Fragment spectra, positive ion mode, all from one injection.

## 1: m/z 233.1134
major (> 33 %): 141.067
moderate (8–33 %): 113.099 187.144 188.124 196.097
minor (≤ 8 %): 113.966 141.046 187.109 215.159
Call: Ranked ion formulas (unconfirmed): C9H17N2O5+ 0.26. RT 52 s.

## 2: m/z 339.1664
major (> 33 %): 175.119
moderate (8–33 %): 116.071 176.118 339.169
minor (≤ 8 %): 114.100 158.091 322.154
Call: Tentative composition C15H23N4O5+. RT 83 s.
Ranked candidates for C15H22N4O5 [M+H]+: N=C(N)NCCCC(NC(Cc1ccc(O)cc1)C(=O)O)C(=O)O, p=0.30; none of these, p=0.70
Fragment ions: 116.071 C5H10NO2+; 175.119 C6H15N4O2+; 176.118 C10H14N3+; 339.169 precursor

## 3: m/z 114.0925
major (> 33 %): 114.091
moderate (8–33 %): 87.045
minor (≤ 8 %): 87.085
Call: Tentative composition C6H12NO+. May be an in-source fragment. RT 83 s.

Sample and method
Species: Homo sapiens
Mass spectrometer: maXis
Preparation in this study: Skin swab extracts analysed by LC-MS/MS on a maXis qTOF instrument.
This injection: material: skin swab extract
Title: skin swabs
Keywords: skin swabs, lesions
